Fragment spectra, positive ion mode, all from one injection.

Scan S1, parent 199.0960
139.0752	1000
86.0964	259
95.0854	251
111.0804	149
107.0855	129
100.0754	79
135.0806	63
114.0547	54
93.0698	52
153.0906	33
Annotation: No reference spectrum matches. No formula scored well. Neutral losses: C2H4O2 to 139.0752. Small ions: 135.0806 C9H11O+, 111.0804 C7H11O+, 107.0855 C8H11+, 95.0854 C7H11+, 93.0698 C7H9+. RT = 2.6 min

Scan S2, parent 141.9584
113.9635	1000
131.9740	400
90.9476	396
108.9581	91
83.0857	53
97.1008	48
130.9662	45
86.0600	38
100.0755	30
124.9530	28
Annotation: Reads as inorganic or metal-containing ion. RT = 2.7 min

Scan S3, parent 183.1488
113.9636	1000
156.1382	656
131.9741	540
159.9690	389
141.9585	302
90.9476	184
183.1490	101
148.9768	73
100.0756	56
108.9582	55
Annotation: Composition C10H19N2O+; not identified further. A better scan would help confirm this. Some main peaks are unassigned, so the spectrum may be mixed. RT = 2.7 min

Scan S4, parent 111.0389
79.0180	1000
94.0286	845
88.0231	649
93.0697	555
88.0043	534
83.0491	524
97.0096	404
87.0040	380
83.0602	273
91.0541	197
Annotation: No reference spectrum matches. No formula scored well. RT = 2.7 min

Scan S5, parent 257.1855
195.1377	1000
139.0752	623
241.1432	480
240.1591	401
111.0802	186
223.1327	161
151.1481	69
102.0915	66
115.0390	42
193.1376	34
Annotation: Likely formula C13H21NO3 ([M+NH4]+, ion C13H25N2O3+). RT = 2.8 min.
Peak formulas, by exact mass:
  m/z 240.1591 C13H22NO3+
  m/z 195.1377 C12H19O2+
  m/z 151.1481 C11H19+
  m/z 139.0752 C8H11O2+
  m/z 115.0390 C5H7O3+
  m/z 111.0802 C7H11O+
  m/z 102.0915 C5H12NO+

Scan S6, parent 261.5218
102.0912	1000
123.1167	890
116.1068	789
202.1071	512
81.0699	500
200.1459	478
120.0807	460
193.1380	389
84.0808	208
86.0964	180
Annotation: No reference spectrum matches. No formula scored well. RT = 2.8 min

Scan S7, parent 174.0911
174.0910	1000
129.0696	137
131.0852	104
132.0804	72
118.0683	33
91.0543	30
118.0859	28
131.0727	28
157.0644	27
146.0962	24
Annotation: Likely formula C11H11NO ([M+H]+, ion C11H12NO+). RT = 2.8 min.
Peak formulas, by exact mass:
  m/z 174.0910 C11H12NO+ precursor
  m/z 157.0644 C11H9O+
  m/z 146.0962 C10H12N+
  m/z 132.0804 C9H10N+
  m/z 131.0852 C10H11+
  m/z 129.0696 C10H9+
  m/z 91.0543 C7H7+

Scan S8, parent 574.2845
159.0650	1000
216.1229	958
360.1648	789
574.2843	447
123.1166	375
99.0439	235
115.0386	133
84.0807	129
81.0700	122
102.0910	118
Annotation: Best ion formula, uncertain: C27H44NO12+. RT = 2.9 min.
Peak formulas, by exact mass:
  m/z 574.2843 C27H44NO12+ precursor
  m/z 360.1648 C16H26NO8+
  m/z 216.1229 C10H18NO4+
  m/z 159.0650 C7H11O4+
  m/z 123.1166 C9H15+
  m/z 115.0386 C5H7O3+
  m/z 102.0910 C5H12NO+
  m/z 99.0439 C5H7O2+
  m/z 84.0807 C5H10N+
  m/z 81.0700 C6H9+

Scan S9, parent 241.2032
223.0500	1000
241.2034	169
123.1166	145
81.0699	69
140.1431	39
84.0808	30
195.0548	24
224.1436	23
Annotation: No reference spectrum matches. No formula scored well. RT = 2.9 min

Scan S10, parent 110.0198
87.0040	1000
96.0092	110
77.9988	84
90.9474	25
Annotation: Likely magnesium adduct ion: MgC2H4N3O+. RT = 3.0 min

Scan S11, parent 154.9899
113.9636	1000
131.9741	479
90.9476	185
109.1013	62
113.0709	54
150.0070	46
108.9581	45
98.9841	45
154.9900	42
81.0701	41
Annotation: Reads as inorganic or metal-containing ion. RT = 3.0 min

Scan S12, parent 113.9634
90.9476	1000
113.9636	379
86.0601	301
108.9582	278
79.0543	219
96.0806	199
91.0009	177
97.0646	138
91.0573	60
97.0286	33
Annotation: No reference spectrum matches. No formula scored well. RT = 3.1 min

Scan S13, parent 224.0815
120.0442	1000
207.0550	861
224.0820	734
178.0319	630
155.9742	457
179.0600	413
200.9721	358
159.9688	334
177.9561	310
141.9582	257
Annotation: Composition C13H10N3O+; not identified further. A better scan would help confirm this. RT = 3.2 min

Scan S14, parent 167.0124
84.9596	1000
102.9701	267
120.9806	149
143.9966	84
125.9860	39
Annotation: Reads as inorganic or metal-containing ion. RT = 3.2 min

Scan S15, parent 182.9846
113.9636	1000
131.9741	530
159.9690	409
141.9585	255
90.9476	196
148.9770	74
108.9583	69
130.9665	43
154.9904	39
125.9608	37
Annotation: Reads as inorganic or metal-containing ion. RT = 3.3 min

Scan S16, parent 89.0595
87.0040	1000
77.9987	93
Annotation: Best ion formula, uncertain: C4H9O2+. May be an in-source fragment. RT = 3.3 min

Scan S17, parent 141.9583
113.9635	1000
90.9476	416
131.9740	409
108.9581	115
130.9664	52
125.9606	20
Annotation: Reads as inorganic or metal-containing ion. RT = 3.3 min

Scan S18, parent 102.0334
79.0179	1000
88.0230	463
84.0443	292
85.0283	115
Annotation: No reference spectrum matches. No formula scored well. RT = 3.3 min

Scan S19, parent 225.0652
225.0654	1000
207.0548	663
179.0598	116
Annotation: Likely phenazine-1-carboxylic acid, O=C(O)c1cccc2nc3ccccc3nc12 (C13H8N2O2, [M+H]+). RT = 3.4 min.
Peak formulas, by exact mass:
  m/z 225.0654 C13H9N2O2+ precursor
  m/z 207.0548 C13H7N2O+
  m/z 179.0598 C12H7N2+
Possible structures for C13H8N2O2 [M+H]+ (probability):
  phenazine-1-carboxylic acid, O=C(O)c1cccc2nc3ccccc3nc12 (0.90)
  not listed (0.10)

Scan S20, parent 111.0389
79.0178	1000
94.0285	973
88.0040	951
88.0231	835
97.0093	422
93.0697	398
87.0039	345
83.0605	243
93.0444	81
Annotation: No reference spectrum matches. No formula scored well. RT = 3.4 min

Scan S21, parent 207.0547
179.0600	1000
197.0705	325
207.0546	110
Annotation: Likely phenazine-1-carboxylic acid, O=C(O)c1cccc2nc3ccccc3nc12 (C13H8N2O2, [M+H-H2O]+). RT = 3.4 min.
Peak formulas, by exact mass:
  m/z 207.0546 C13H7N2O+ precursor
  m/z 179.0600 C12H7N2+
Possible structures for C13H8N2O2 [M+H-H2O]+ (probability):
  phenazine-1-carboxylic acid, O=C(O)c1cccc2nc3ccccc3nc12 (0.80)
  not listed (0.20)

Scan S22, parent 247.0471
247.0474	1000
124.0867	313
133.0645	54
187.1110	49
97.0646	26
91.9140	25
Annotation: Composition C13H8N2NaO2+; not identified further. Another ion of the same compound would help confirm this. RT = 3.5 min

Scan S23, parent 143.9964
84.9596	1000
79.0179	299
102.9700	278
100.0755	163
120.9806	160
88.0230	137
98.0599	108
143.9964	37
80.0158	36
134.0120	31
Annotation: Likely calcium adduct ion: CaC3H6NO3+. RT = 3.6 min

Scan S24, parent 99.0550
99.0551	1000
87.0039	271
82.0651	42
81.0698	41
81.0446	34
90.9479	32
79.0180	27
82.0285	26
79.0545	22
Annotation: Best ion formula, uncertain: C4H7N2O+. RT = 3.6 min

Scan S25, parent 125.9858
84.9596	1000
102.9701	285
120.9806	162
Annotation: Likely calcium adduct ion: CaC3H4NO2+. RT = 3.6 min

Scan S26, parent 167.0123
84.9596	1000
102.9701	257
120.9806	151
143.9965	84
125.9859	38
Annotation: Reads as inorganic or metal-containing ion. RT = 3.7 min

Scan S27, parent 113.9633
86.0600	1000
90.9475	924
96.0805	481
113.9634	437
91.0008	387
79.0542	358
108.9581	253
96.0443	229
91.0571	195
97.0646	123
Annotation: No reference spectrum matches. No formula scored well. RT = 3.8 min

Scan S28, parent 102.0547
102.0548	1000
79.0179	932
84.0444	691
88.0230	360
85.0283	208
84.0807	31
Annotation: Likely formula C4H7NO2 ([M+H]+, ion C4H8NO2+). RT = 3.8 min

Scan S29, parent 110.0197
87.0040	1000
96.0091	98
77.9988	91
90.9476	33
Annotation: Likely magnesium adduct ion: MgC2H4N3O+. A better scan would help confirm this. RT = 3.8 min

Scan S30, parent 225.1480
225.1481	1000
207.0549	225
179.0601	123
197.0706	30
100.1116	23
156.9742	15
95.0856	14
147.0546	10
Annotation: Composition C13H21O3+; not identified further. A better scan would help confirm this. RT = 3.9 min

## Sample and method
Source: Homo sapiens
Instrument: Q Exactive
Material: tooth powder
Clinical group: no disease reported
Method: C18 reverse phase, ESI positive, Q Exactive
Extract: methanol-water (1:1)
Study: phase2 1000 teeth
MassIVE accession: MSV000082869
